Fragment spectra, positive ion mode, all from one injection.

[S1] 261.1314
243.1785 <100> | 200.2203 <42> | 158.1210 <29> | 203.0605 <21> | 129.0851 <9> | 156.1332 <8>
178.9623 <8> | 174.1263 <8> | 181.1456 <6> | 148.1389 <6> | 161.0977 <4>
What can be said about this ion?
The ion is C10H22NaO6+. This ion alone may not settle the call. Much of the strong signal is not assigned to this ion. Elutes at 2.4 min.

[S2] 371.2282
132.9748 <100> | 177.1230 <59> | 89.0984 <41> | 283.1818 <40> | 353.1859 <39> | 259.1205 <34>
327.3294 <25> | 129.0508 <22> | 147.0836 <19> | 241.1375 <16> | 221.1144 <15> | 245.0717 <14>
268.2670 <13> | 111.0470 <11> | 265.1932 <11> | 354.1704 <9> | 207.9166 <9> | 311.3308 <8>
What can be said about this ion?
The ion is C16H35O9+. A better scan would help confirm this. Much of the strong signal is not assigned to this ion. Elutes at 2.5 min.

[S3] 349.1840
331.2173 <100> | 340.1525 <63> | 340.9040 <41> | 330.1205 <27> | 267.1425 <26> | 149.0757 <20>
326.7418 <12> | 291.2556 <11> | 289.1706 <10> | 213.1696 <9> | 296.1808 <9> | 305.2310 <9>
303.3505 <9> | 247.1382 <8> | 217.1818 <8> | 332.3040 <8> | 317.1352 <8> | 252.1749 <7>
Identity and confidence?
Ion formula probably C14H30NaO8+. This ion alone may not settle the call. Much of the strong signal is not assigned to this ion. Elutes at 2.5 min.

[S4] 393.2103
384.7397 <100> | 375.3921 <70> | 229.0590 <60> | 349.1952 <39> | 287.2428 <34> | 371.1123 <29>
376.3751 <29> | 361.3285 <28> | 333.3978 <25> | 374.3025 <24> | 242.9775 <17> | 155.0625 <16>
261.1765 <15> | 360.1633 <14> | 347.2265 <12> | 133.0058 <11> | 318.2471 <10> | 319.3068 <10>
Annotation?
Ion formula probably C16H34NaO9+. This ion alone may not settle the call. Much of the strong signal is not assigned to this ion. Elutes at 2.5 min.

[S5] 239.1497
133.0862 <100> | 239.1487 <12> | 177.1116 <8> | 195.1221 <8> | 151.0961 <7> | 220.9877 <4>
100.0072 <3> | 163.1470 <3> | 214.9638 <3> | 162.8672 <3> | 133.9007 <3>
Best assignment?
Tentatively pentaethylene glycol, OCCOCCOCCOCCOCCO or a related isomer (C10H22O6, [M+H]+). A better scan would help confirm this. Estimated probability 0.60. Elutes at 2.6 min.
Chance of each structure for C10H22O6 [M+H]+: pentaethylene glycol, OCCOCCOCCOCCOCCO (0.27); something else (0.73)
Peaks: 239.1487 = C10H23O6+ precursor; 177.1116 = C8H17O4+ (C2H6O2 lost); 151.0961 = C6H15O4+ (C4H8O2 lost); 133.0862 = C6H13O3+ (C4H10O3 lost)

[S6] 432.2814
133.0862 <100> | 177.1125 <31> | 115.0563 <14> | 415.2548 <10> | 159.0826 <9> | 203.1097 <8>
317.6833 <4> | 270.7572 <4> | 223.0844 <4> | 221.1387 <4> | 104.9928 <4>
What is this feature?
[M+NH4]+ of C18H38O10, probably Nonaethylene glycol, OCCOCCOCCOCCOCCOCCOCCOCCOCCO. Likely class: Organooxygen compounds. Estimated probability 0.89. Elutes at 2.6 min.
Chance of each structure for C18H38O10 [M+NH4]+: Nonaethylene glycol, OCCOCCOCCOCCOCCOCCOCCOCCOCCO (0.89); something else (0.11)
Peaks: 415.2548 = C18H39O10+ (NH3 lost); 177.1125 = C8H17O4+ (piece *CCOCCOCCOCCO); 133.0862 = C6H13O3+ (piece *CCOCCOCCO)

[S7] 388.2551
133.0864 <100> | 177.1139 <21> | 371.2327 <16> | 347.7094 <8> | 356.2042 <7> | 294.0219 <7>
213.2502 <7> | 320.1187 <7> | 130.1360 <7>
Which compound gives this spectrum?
[M+NH4]+ of C16H34O9, probably Octaethylene glycol, OCCOCCOCCOCCOCCOCCOCCOCCO. A better scan would help confirm this. Estimated probability 0.72. Elutes at 2.6 min.
Chance of each structure for C16H34O9 [M+NH4]+: Octaethylene glycol, OCCOCCOCCOCCOCCOCCOCCOCCO (0.72); something else (0.28)
Peaks: 133.0864 = C6H13O3+ (piece *CCOCCOCCO)

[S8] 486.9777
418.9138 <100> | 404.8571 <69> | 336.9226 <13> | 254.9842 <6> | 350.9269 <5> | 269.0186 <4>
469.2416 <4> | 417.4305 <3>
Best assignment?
Likely inorganic or metal-containing ion. Estimated probability 0.65. Elutes at 2.6 min.

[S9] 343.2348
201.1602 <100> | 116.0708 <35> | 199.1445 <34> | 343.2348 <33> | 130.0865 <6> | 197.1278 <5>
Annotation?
Fragments with one fitting formula: 130.0865 C6H12NO2+, 116.0708 C5H10NO2+. Ranked ion formulas (unconfirmed): C16H31N4O4+ (score 0.50, explains 72%). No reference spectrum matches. Elutes at 2.6 min.

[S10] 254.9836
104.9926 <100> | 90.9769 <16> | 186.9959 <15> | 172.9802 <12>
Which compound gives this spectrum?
Reads as salt cluster ion (C5H7O6Na4+). Estimated probability 0.97. Elutes at 2.7 min.

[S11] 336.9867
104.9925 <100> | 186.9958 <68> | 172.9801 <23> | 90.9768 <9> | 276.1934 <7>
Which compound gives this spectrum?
Likely inorganic or metal-containing ion. A better scan would help confirm this. Estimated probability 0.78. Elutes at 2.7 min.

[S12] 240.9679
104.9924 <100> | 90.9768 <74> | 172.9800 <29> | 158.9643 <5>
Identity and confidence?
Reads as salt cluster ion (C4H5O6Na4+). Estimated probability 0.97. Elutes at 2.7 min.

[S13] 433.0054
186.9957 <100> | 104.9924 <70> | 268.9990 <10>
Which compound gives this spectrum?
Reads as salt cluster ion (C10H15O10Na6+). Estimated probability 0.87. Elutes at 2.7 min.

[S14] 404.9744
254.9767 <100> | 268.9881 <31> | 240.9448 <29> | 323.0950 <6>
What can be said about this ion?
Likely inorganic or metal-containing ion. Estimated probability 0.65. Elutes at 2.8 min.

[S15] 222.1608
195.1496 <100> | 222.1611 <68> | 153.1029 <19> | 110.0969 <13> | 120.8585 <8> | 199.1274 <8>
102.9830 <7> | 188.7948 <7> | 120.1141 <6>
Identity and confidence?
Ion formula probably C12H20N3O+. A better scan would help confirm this. Estimated probability 0.82. Elutes at 2.9 min.
Peaks: 222.1611 = C12H20N3O+ precursor; 195.1496 = C11H19N2O+ (HCN lost); 153.1029 = C8H13N2O+ (C4H7N lost); 120.1141 = C4H14N3O+ (C8H6 lost); 110.0969 = C7H12N+ (C5H8N2O lost)

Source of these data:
Organism: Homo sapiens
Acquired on: LTQ Orbitrap Velos
Time: 48 h
Strain: HEK293T
Treatment: empty vector control (PLVX)
Material: cells
Dataset: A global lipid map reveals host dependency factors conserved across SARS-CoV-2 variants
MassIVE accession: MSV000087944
